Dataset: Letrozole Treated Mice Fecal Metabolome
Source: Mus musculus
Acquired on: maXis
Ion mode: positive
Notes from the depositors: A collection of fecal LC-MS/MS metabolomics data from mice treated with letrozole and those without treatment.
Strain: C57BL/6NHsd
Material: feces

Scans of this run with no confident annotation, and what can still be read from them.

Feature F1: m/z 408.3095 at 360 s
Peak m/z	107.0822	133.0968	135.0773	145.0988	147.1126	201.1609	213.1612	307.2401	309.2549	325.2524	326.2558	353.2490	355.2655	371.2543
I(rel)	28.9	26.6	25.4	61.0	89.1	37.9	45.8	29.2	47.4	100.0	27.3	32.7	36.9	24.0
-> Best ion formula, uncertain: C24H42NO4+. Another ion of the same compound would help confirm this. Some main peaks are unassigned, so the spectrum may be mixed.

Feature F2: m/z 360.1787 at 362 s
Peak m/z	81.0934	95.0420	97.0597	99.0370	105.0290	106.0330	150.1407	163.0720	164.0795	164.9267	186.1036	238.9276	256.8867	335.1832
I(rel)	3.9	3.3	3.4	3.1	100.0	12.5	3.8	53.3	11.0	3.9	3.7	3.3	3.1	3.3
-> Best ion formula, uncertain: C20H26NO5+. Another ion of the same compound would help confirm this. Some main peaks are unassigned, so the spectrum may be mixed.

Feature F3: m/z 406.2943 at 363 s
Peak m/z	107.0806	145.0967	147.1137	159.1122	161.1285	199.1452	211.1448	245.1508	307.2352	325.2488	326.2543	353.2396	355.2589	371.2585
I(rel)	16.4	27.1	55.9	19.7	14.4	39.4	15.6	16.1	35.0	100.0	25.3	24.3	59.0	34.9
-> Best ion formula, uncertain: C24H40NO4+. Another ion of the same compound would help confirm this. Some main peaks are unassigned, so the spectrum may be mixed.

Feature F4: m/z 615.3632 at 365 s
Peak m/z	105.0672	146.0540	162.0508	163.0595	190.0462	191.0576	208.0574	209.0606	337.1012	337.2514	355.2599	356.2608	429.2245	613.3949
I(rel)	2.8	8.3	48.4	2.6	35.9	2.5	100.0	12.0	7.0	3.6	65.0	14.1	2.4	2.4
annotation	-	-	-	-	-	-	C10H10NO4+	-	-	-	C24H35O2+	-	-	-
-> Best ion formula, uncertain: C34H51N2O8+. Likely class: Steroids and steroid derivatives.

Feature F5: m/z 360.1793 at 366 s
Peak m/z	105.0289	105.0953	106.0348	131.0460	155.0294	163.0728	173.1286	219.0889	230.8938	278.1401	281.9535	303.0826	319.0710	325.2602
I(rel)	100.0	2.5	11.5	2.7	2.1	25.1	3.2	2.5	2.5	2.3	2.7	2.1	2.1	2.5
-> Best ion formula, uncertain: C20H26NO5+. Another ion of the same compound would help confirm this. Some main peaks are unassigned, so the spectrum may be mixed.

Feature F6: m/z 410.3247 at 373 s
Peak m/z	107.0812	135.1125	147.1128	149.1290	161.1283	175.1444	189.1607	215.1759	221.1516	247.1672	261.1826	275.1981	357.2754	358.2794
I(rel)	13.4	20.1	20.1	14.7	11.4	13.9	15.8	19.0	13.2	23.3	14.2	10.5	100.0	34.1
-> Ion formula C24H44NO4+; adduct and structure open. A better scan would help confirm this. Some main peaks are unassigned, so the spectrum may be mixed.

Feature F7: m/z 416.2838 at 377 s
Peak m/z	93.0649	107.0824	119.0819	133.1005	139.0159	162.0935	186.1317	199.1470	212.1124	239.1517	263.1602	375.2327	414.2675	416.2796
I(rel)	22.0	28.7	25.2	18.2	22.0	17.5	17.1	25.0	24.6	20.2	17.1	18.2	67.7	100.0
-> Low-mass fragments fit 133.1005 C10H13+.

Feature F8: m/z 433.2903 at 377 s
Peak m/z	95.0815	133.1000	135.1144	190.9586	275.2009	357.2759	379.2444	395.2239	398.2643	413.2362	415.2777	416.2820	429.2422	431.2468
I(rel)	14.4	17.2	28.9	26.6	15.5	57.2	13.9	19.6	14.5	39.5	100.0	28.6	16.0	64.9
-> Best ion formula, uncertain: C24H42NaO5+.

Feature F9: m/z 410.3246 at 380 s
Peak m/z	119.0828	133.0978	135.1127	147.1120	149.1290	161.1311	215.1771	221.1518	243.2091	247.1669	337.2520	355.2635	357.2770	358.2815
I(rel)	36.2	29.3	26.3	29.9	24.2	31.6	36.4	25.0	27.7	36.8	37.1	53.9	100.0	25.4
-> [M+NH4]+ of C24H40O4; probably Deoxycholic acid, CC(CCC(=O)O)C1CCC2C3CCC4CC(O)CCC4(C)C3CC(O)C12C or a near isomer. Some main peaks are unassigned, so the spectrum may be mixed.

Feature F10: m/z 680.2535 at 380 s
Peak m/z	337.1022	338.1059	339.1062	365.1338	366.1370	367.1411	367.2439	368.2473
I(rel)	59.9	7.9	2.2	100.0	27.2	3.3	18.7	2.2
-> Tentative formulas, best first: C32H42NO15+, score 0.29.

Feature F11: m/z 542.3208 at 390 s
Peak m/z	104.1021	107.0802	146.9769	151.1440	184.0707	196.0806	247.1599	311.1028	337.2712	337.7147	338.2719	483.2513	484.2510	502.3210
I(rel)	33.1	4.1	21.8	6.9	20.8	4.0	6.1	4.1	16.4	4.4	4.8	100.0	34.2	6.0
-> Ion formula C26H50NNaO7P+; adduct and structure open.

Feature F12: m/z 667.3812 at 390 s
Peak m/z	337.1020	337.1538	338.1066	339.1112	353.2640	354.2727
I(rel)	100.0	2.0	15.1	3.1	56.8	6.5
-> Tentative formulas, best first: C32H60O12P+, score 0.11.

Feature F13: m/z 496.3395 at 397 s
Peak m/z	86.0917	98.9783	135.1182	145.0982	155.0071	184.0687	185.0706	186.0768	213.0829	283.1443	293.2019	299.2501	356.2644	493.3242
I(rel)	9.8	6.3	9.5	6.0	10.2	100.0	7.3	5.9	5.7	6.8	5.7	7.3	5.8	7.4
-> Ion formula C24H51NO7P+; adduct and structure open. Some main peaks are unassigned, so the spectrum may be mixed.

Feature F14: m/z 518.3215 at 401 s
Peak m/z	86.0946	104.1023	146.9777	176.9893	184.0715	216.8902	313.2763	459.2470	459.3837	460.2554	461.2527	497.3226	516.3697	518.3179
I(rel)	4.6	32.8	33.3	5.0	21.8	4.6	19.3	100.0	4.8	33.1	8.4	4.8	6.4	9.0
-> Tentatively the lipid LPC 16:0 (C24H50NO7P, [M+Na]+).

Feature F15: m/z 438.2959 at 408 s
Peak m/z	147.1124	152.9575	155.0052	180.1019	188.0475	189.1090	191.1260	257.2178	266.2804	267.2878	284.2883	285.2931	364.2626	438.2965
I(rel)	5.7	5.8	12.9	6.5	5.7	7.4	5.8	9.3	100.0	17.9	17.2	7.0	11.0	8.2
annotation	-	C2H2O6P+	-	-	-	-	-	-	C18H36N+ (C3H9O6P lost)	-	-	-	-	C21H45NO6P+ precursor
-> Tentatively the lipid LPE O-16:1 (C21H44NO6P, [M+H]+).

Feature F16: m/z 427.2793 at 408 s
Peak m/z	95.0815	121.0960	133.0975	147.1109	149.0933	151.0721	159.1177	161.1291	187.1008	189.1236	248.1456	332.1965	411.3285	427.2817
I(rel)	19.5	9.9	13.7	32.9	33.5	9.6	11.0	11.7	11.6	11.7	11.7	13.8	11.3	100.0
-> Low-mass fragments fit 147.1109 C6H15N2O2+.

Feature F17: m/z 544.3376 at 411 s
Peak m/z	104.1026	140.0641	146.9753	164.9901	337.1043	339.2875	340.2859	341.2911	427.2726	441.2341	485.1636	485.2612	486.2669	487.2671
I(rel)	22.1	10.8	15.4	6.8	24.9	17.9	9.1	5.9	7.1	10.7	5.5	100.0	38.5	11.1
annotation	-	-	-	-	-	C21H39O3+	-	-	-	C23H38O6P+ (C5H13NO lost)	-	C25H42O7P+ (C3H9N lost)	-	-
-> Best ion formula, uncertain: C28H51NO7P+. Likely class: Glycerophospholipids.

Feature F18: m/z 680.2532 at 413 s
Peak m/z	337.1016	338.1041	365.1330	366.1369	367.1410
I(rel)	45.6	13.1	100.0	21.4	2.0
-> Tentative formulas, best first: C32H42NO15+, score 0.29.

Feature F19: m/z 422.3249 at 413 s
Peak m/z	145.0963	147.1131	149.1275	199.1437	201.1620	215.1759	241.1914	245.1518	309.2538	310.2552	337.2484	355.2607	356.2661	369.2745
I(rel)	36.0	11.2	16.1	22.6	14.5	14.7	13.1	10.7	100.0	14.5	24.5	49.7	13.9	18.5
annotation	-	-	-	-	C15H21+	C16H23+	-	-	C23H33+ (C2H11NO4 lost)	-	C24H33O+ (CH11NO3 lost)	C24H35O2+ (CH9NO2 lost)	-	C25H37O2+ (2 H2O + NH3 lost)
-> [M+NH4]+ of C25H40O4; probably methyl (3alpha)-3-hydroxy-12-oxocholan-24-oate, COC(=O)CCC(C)C1CCC2C3CCC4CC(O)CCC4(C)C3CC(=O)C12C or a near isomer. Likely class: Steroids and steroid derivatives.
Candidates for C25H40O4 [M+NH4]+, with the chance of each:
  0.34 methyl (3alpha)-3-hydroxy-12-oxocholan-24-oate, COC(=O)CCC(C)C1CCC2C3CCC4CC(O)CCC4(C)C3CC(=O)C12C
  0.09 COC1CCC2(C)C(CCC3C2CC(=O)C2(C)C(C(C)CCC(=O)O)CCC32)C1
  0.03 COC(=O)CCC(C)C1CCC2C3CCC4CCCCC4(C)C3C(O)C(=O)C12C
  0.54 not listed

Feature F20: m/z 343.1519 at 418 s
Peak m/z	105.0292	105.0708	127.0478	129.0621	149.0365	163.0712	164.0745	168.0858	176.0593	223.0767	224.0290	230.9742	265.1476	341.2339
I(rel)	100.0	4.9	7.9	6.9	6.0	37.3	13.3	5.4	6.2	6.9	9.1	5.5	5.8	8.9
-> Ion formula C20H23O5+; adduct and structure open. Some main peaks are unassigned, so the spectrum may be mixed.

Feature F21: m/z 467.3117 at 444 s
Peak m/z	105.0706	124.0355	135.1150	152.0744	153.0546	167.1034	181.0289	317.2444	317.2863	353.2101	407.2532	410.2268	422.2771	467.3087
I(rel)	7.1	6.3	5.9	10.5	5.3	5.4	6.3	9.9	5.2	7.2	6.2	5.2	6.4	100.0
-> Best ion formula, uncertain: C28H44NaO4+. Another ion of the same compound would help confirm this.

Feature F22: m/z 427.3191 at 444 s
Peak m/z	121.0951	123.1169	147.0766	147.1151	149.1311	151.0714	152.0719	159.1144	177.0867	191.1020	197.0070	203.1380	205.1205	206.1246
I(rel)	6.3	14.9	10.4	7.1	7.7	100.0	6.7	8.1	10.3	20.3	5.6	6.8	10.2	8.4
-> Best ion formula, uncertain: C28H43O3+. A better scan would help confirm this. Some main peaks are unassigned, so the spectrum may be mixed.

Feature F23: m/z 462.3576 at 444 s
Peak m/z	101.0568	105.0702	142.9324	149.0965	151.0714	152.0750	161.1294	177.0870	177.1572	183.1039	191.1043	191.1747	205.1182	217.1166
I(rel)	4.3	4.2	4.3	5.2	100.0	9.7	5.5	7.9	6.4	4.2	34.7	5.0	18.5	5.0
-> Likely formula C28H44O4 ([M+NH4]+, ion C28H48NO4+). Some main peaks are unassigned, so the spectrum may be mixed.

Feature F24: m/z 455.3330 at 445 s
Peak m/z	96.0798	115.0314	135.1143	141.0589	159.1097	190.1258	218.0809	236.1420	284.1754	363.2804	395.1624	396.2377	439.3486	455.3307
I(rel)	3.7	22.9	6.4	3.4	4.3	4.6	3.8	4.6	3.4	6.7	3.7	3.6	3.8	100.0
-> Low-mass fragments fit 96.0798 C6H10N+.

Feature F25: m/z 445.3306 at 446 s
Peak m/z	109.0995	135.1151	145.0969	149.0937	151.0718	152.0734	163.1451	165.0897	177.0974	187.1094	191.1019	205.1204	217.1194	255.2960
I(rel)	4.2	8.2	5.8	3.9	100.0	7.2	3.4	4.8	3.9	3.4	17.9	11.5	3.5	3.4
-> Best ion formula, uncertain: C28H45O4+. Another ion of the same compound would help confirm this. Some main peaks are unassigned, so the spectrum may be mixed.

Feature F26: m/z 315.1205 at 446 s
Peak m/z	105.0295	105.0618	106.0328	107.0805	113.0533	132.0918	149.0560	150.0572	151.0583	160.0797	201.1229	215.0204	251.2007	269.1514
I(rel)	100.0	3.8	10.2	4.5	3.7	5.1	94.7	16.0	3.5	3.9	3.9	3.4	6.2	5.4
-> Ion formula C18H19O5+; adduct and structure open. A better scan would help confirm this. Some main peaks are unassigned, so the spectrum may be mixed.

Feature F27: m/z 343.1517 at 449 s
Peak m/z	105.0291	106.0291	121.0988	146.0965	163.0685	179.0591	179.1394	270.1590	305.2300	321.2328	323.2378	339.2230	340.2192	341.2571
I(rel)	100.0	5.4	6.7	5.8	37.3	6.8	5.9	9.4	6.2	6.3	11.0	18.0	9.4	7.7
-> Best ion formula, uncertain: C20H23O5+. Some main peaks are unassigned, so the spectrum may be mixed.

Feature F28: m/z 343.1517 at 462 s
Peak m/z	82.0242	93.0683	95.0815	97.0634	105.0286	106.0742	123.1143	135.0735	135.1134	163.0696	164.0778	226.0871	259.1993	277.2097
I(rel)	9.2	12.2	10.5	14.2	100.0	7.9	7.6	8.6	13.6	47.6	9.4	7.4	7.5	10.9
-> Best ion formula, uncertain: C20H23O5+. Some main peaks are unassigned, so the spectrum may be mixed.

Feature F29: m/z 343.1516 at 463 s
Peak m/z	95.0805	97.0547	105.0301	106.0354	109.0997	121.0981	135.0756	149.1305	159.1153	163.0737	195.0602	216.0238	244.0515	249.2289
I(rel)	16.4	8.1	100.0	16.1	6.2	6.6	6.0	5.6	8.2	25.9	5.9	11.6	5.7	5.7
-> Likely formula C20H22O5 ([M+H]+, ion C20H23O5+). Some main peaks are unassigned, so the spectrum may be mixed.
